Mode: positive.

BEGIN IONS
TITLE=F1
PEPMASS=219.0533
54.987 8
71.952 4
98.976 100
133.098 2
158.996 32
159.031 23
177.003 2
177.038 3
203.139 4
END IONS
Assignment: Likely metal adduct ion. Estimated probability 0.60. tR 2.0 min.

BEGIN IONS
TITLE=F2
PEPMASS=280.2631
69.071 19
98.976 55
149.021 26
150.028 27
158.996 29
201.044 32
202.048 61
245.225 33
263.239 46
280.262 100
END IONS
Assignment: Tentative composition C18H34NO+. tR 2.2 min.

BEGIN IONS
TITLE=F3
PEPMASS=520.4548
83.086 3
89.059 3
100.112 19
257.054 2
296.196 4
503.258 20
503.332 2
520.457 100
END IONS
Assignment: By mass alone: 100.112 C6H14N+, 89.059 C4H9O2+, 83.086 C6H11+. No confident formula. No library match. tR 2.2 min.

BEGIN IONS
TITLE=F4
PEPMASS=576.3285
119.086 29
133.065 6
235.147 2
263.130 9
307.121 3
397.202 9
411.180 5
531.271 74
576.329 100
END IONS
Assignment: Losses from the precursor: C2H7N to 531.271. By mass alone: 119.086 C9H11+. Candidate ion formulas, none certain: C28H51NO9P+ 0.28; C35H46NO6+ 0.15. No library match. tR 2.2 min.

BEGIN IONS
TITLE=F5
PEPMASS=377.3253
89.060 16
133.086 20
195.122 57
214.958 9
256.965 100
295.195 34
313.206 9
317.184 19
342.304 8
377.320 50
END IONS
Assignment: Tentative composition C21H45O5+. tR 2.3 min.

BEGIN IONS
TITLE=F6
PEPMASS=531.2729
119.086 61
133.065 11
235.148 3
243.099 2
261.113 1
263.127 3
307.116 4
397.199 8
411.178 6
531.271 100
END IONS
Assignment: Tentative composition C33H39O6+. This ion alone may not settle the call. Estimated probability 0.88. tR 2.3 min.
Peak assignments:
- 119.086 = C9H11+
- 133.065 = C9H9O+
- 235.148 = C18H19+
- 263.127 = C15H19O4+
- 307.116 = C16H19O6+
- 397.199 = C24H29O5+ (C9H10O lost)
- 411.178 = C24H27O6+ (C9H12 lost)
- 531.271 = C33H39O6+ precursor

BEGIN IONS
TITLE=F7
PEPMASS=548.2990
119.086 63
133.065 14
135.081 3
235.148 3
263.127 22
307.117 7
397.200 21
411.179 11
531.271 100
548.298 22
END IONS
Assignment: Likely formula C33H38O6 ([M+NH4]+, ion C33H42NO6+). Estimated probability 0.90. tR 2.3 min.
Peak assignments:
- 119.086 = C9H11+
- 133.065 = C9H9O+
- 263.127 = C15H19O4+
- 307.117 = C16H19O6+
- 397.200 = C24H29O5+ (C9H13NO lost)
- 411.179 = C24H27O6+ (C9H15N lost)
- 531.271 = C33H39O6+ (NH3 lost)
- 548.298 = C33H42NO6+ precursor

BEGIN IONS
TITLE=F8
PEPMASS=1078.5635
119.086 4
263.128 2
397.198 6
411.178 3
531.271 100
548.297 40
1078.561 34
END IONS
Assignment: Tentative composition C66H80NO12+. This ion alone may not settle the call. Much of the strong signal is not assigned to this ion. tR 2.3 min.

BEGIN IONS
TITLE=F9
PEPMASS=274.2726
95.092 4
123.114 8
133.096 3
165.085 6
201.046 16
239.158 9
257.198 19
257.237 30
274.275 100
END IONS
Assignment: Tentative composition C16H36NO2+. tR 2.3 min.

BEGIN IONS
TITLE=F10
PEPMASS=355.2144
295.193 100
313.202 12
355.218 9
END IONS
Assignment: Candidate ion formulas, none certain: C22H28FN2O+ 0.09. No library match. tR 2.3 min.

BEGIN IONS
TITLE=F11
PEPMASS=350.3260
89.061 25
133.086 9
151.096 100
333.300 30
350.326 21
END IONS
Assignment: Tentatively 2-[2-(2-tridecoxyethoxy)ethoxy]ethanol, CCCCCCCCCCCCCOCCOCCOCCO or a related isomer (C19H40O4, [M+NH4]+). Class: Organooxygen compounds. Estimated probability 0.51. tR 2.3 min.
Peak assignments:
- 151.096 = C6H15O4+ (C13H29N lost)
- 333.300 = C19H41O4+ (NH3 lost)
- 350.326 = C19H44NO4+ precursor
Chance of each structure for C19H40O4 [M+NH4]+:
- 2-[2-(2-tridecoxyethoxy)ethoxy]ethanol, CCCCCCCCCCCCCOCCOCCOCCO 51%
- not listed 49%

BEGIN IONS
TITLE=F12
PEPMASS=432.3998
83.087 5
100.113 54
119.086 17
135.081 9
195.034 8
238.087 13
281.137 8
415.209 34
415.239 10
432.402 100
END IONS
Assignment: By mass alone: 119.086 C9H11+, 100.113 C6H14N+. No confident formula. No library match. tR 2.4 min.

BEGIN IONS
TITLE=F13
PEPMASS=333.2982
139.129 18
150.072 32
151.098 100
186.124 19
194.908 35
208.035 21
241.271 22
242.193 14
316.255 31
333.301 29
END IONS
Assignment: Tentative composition C19H41O4+. This scan alone may not settle the call. tR 2.4 min.

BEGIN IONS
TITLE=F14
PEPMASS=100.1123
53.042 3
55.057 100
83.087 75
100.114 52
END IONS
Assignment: Composition C6H14N+; not identified further. tR 2.5 min.

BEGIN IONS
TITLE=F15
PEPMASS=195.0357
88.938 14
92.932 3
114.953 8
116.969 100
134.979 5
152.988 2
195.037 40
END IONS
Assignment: Likely inorganic or metal-containing ion. Estimated probability 0.80. tR 2.5 min.

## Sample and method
Sample origin: Mus musculus
Treatment: high-fat diet (54% kcal lard)
Method: QTOF positive mode
Genotype: ob/+ heterozygote
Time: 36 weeks of age
Material: sciatic nerve
Strain: BTBR
Dataset: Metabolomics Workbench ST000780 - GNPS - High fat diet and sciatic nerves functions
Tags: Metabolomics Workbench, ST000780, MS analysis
